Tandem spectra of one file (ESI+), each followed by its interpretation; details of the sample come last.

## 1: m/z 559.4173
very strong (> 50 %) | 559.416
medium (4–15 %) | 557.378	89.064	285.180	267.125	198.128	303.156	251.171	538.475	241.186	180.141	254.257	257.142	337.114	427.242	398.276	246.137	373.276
Best ion formula, uncertain: C29H60NaO8+. This ion alone may not settle the call. Eluted at 7.7 min.

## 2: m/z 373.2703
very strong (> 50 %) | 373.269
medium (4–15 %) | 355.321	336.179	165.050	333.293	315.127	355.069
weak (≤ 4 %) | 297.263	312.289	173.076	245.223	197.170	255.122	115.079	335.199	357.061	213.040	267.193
Best ion formula, uncertain: C22H38NaO3+. This ion alone may not settle the call. Eluted at 7.8 min.

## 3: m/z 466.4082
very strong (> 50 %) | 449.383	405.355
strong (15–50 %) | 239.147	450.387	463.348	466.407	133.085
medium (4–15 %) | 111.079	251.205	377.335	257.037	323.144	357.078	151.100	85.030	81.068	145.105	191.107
Best ion formula, uncertain: C25H56NO6+. This ion alone may not settle the call. (p = 0.81). Eluted at 7.8 min.
Peaks:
  m/z 239.147 C10H23O6+
  m/z 405.355 C23H49O5+ loss of C2H7NO
  m/z 449.383 C25H53O6+ loss of NH3
  m/z 466.407 precursor

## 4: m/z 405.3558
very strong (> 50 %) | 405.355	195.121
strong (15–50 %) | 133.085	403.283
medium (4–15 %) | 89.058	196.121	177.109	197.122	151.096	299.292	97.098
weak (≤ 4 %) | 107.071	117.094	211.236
Likely formula C23H48O5 ([M+H]+, ion C23H49O5+). A better scan would help confirm this. (p = 0.82). Eluted at 7.8 min.
Candidates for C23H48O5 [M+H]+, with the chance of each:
  2-[2-[2-(2-pentadecoxyethoxy)ethoxy]ethoxy]ethanol, CCCCCCCCCCCCCCCOCCOCCOCCOCCO 30%
  1-[2-[2-[2-(2-heptoxyethoxy)ethoxy]ethoxy]ethoxy]octane, CCCCCCCCOCCOCCOCCOCCOCCCCCCC 4%
  1-[2-[2-[2-(2-pentoxyethoxy)ethoxy]ethoxy]ethoxy]decane, CCCCCCCCCCOCCOCCOCCOCCOCCCCC 3%
  2-[2-[2-(4-tridecoxybutoxy)ethoxy]ethoxy]ethanol, CCCCCCCCCCCCCOCCCCOCCOCCOCCO 3%
  2-[2-[2-(2-pentadecan-8-yloxyethoxy)ethoxy]ethoxy]ethanol, CCCCCCCC(CCCCCCC)OCCOCCOCCOCCO 3%
  something else 57%
Peaks:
  m/z 151.096 C6H15O4+
  m/z 195.121 C8H19O5+
  m/z 299.292 C19H39O2+
  m/z 405.355 precursor

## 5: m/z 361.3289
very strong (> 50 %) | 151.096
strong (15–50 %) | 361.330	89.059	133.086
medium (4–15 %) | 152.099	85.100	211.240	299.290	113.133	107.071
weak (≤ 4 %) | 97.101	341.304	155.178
[M+H]+ of C21H44O4; a weak lead is 2-[2-(2-pentadecoxyethoxy)ethoxy]ethanol, CCCCCCCCCCCCCCCOCCOCCOCCO or something close to it. Likely class: Organooxygen compounds. (p = 0.67). Eluted at 7.8 min.
Candidates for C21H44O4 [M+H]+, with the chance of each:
  2-[2-(2-pentadecoxyethoxy)ethoxy]ethanol, CCCCCCCCCCCCCCCOCCOCCOCCO 67%
  something else 33%
Peaks:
  m/z 85.100 C6H13+
  m/z 107.071 C4H11O3+
  m/z 113.133 C8H17+
  m/z 151.096 C6H15O4+
  m/z 211.240 C15H31+
  m/z 361.330 precursor

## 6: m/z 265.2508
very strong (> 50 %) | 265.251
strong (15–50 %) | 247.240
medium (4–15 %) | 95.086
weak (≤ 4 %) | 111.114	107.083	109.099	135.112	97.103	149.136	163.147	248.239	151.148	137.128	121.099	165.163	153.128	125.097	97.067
Composition C18H33O+; not identified further. A better scan would help confirm this. (p = 0.98). Eluted at 7.8 min.
Peaks:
  m/z 95.086 C7H11+
  m/z 125.097 C8H13O+
  m/z 151.148 C11H19+
  m/z 153.128 C10H17O+
  m/z 163.147 C12H19+
  m/z 165.163 C12H21+
  m/z 247.240 C18H31+ loss of H2O
  m/z 265.251 precursor

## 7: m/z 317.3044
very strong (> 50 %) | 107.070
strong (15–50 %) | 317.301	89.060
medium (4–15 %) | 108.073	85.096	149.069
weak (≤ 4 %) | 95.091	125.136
Best ion formula, uncertain: C19H41O3+. A better scan would help confirm this. (p = 0.88). Eluted at 7.8 min.
Candidates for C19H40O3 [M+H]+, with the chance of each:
  2-methoxy-3-pentadecoxypropan-1-ol, CCCCCCCCCCCCCCCOCC(CO)OC 12%
  2-(2-pentadecoxyethoxy)ethanol, CCCCCCCCCCCCCCCOCCOCCO 6%
  3-(7-butylundecoxy)-2-methoxypropan-1-ol, CCCCC(CCCC)CCCCCCOCC(CO)OC 4%
  something else 78%
Peaks:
  m/z 107.070 C4H11O3+
  m/z 317.301 precursor

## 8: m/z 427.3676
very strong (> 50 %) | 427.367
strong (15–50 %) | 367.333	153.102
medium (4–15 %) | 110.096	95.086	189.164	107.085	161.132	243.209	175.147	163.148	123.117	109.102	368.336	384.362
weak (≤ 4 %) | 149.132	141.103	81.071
Likely formula C28H46N2O ([M+H]+, ion C28H47N2O+). A better scan would help confirm this. (p = 0.75). Eluted at 7.8 min.
Peaks:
  m/z 81.071 C6H9+
  m/z 95.086 C7H11+
  m/z 107.085 C8H11+
  m/z 109.102 C8H13+
  m/z 110.096 C7H12N+
  m/z 123.117 C9H15+
  m/z 141.103 C7H13N2O+
  m/z 149.132 C11H17+
  m/z 153.102 C8H13N2O+
  m/z 161.132 C12H17+
  m/z 163.148 C12H19+
  m/z 175.147 C13H19+
  m/z 189.164 C14H21+
  m/z 243.209 C18H27+
  m/z 367.333 C27H43+ loss of CH4N2O
  m/z 384.362 C27H46N+ loss of HNCO
  m/z 427.367 precursor

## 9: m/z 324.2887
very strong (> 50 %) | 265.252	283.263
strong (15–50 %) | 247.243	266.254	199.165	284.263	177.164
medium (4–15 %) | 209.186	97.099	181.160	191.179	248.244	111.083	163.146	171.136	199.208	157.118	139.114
Composition C20H38NO2+; not identified further. A better scan would help confirm this. (p = 0.97). Eluted at 7.8 min.
Peaks:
  m/z 177.164 C13H21+
  m/z 191.179 C14H23+
  m/z 247.243 C18H31+ loss of C2H7NO2
  m/z 265.252 C18H33O+ loss of C2H5NO
  m/z 283.263 C18H35O2+ loss of C2H3N

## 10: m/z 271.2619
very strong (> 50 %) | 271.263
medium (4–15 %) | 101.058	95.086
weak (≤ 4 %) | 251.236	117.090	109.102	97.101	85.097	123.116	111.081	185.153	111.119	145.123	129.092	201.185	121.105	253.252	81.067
Composition C17H35O2+; not identified further. Eluted at 7.9 min.

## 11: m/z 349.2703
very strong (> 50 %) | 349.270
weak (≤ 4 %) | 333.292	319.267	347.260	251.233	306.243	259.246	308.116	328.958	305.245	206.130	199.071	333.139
Best ion formula, uncertain: C22H37O3+. A better scan would help confirm this. Eluted at 7.9 min.

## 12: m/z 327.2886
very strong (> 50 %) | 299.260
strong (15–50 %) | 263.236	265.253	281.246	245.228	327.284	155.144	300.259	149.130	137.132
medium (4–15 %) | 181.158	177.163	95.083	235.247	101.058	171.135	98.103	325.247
Best ion formula, uncertain: C20H39O3+. (p = 0.84). Eluted at 7.9 min.
Candidates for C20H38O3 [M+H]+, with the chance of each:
  ethyl 8-(3-octyloxiran-2-yl)octanoate, CCCCCCCCC1OC1CCCCCCCC(=O)OCC 6%
  ethyl 10-oxooctadecanoate, CCCCCCCCC(=O)CCCCCCCCC(=O)OCC 4%
  ethyl 8-oxooctadecanoate, CCCCCCCCCCC(=O)CCCCCCC(=O)OCC 4%
  something else 86%
Peaks:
  m/z 101.058 C5H9O2+
  m/z 137.132 C10H17+
  m/z 155.144 C10H19O+
  m/z 177.163 C13H21+
  m/z 181.158 C12H21O+
  m/z 263.236 C18H31O+ loss of C2H8O2
  m/z 265.253 C18H33O+ loss of C2H6O2
  m/z 281.246 C18H33O2+ loss of C2H6O
  m/z 299.260 C18H35O3+ loss of C2H4

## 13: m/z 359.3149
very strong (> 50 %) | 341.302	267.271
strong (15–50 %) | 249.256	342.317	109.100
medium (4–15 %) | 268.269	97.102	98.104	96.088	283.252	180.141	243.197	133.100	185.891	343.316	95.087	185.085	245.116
A weak lead: MG 18:0, C21H42O4, [M+H]+. (p = 0.64). Eluted at 7.9 min.
Peaks:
  m/z 95.087 C7H11+
  m/z 97.102 C7H13+
  m/z 109.100 C8H13+
  m/z 133.100 C10H13+
  m/z 243.197 C14H27O3+
  m/z 249.256 C18H33+
  m/z 341.302 C21H41O3+ loss of H2O

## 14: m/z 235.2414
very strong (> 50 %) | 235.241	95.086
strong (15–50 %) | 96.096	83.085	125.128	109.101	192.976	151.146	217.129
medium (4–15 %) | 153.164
Best ion formula, uncertain: C17H31+. (p = 0.89). Eluted at 7.9 min.
Peaks:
  m/z 83.085 C6H11+
  m/z 95.086 C7H11+
  m/z 109.101 C8H13+
  m/z 153.164 C11H21+ loss of C6H10
  m/z 235.241 precursor

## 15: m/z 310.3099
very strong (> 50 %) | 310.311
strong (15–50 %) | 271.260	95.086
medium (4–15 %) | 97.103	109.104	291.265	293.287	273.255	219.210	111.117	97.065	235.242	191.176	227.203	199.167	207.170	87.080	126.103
Best ion formula, uncertain: C20H40NO+. Eluted at 7.9 min.

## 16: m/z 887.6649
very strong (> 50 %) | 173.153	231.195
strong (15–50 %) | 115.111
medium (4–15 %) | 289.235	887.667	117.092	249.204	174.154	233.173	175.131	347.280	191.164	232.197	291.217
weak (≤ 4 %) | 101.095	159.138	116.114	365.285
Best ion formula, uncertain: C46H95O15+. Likely class: Organooxygen compounds. (p = 0.64). Eluted at 7.9 min.
Candidates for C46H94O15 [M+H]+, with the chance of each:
  CCCCOCC(C)OCC(C)OCC(C)OCC(C)OCC(C)OCC(C)OCC(C)OCC(C)OCC(C)OCC(C)OCC(C)OCC(C)OCC(C)OCC(C)O 37%
  CCCCOC(C)COC(C)COC(C)COC(C)COC(C)COC(C)COC(C)COC(C)COC(C)COC(C)COC(C)COC(C)COC(C)COC(C)CO 14%
  something else 49%
Peaks:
  m/z 115.111 C7H15O+
  m/z 117.092 C6H13O2+
  m/z 173.153 C10H21O2+
  m/z 191.164 C10H23O3+
  m/z 231.195 C13H27O3+
  m/z 233.173 C12H25O4+
  m/z 249.204 C13H29O4+
  m/z 289.235 C16H33O4+
  m/z 291.217 C15H31O5+
  m/z 347.280 C19H39O5+
  m/z 887.667 precursor

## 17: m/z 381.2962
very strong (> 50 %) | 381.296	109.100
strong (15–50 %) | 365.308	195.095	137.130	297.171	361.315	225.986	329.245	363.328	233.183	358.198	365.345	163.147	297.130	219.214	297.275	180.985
Composition C21H42NaO4+; not identified further. This ion alone may not settle the call. Eluted at 7.9 min.

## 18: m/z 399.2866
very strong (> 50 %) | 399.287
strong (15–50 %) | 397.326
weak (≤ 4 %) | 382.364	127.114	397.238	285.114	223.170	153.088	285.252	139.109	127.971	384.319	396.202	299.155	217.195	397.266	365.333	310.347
Best ion formula, uncertain: C24H40NaO3+. This ion alone may not settle the call. Eluted at 7.9 min.

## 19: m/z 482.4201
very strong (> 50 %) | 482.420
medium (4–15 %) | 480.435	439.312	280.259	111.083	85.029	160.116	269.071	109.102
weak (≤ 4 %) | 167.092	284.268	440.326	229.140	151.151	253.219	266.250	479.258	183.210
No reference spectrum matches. Formula: undetermined. By mass alone: 109.102 C8H13+, 85.029 C4H5O2+. Eluted at 7.9 min.

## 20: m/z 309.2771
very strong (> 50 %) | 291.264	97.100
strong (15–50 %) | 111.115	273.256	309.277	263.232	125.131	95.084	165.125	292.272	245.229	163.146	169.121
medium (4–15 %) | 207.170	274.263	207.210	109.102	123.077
Composition C20H37O2+; not identified further. A better scan would help confirm this. Eluted at 8.0 min.

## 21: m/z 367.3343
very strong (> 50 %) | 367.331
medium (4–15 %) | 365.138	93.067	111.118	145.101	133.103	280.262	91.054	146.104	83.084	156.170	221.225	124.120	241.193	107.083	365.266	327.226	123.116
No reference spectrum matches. Formula: undetermined. By mass alone: 145.101 C11H13+, 111.118 C8H15+, 91.054 C7H7+. Possible markers: 91.054 (benzyl or tropylium). Eluted at 8.0 min.

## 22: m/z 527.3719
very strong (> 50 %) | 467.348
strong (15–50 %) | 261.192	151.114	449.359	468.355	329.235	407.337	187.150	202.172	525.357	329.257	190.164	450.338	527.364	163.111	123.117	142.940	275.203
Best ion formula, uncertain: C33H51O5+. A better scan would help confirm this. Some main peaks are unassigned, so the spectrum may be mixed. Eluted at 8.0 min.

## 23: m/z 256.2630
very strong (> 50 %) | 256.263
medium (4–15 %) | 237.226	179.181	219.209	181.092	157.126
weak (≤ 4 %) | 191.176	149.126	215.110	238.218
Best ion formula, uncertain: C16H34NO+. Eluted at 8.0 min.

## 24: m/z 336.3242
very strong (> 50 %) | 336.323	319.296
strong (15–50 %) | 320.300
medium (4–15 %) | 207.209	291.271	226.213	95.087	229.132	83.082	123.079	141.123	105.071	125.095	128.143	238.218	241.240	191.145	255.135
Best ion formula, uncertain: C22H42NO+. Eluted at 8.0 min.

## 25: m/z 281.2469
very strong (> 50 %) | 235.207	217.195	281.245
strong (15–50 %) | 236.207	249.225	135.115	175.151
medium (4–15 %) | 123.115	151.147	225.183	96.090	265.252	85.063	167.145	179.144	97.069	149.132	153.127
Likely the lipid FA 16:2 ethyl ester (C18H32O2, [M+H]+). (p = 0.75). Eluted at 8.0 min.
Peaks:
  m/z 123.115 C9H15+
  m/z 149.132 C11H17+
  m/z 151.147 C11H19+
  m/z 153.127 C10H17O+
  m/z 179.144 C12H19O+
  m/z 217.195 C16H25+ loss of C2H8O2
  m/z 235.207 C16H27O+ loss of C2H6O
  m/z 281.245 precursor

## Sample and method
Species: Homo sapiens
Acquired on: maXis
Preparation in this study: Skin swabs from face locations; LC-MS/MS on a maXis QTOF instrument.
Treatment: Colgate facial cleanser
Material: facial skin swab
Time: day 14, 88 hours after use
Study: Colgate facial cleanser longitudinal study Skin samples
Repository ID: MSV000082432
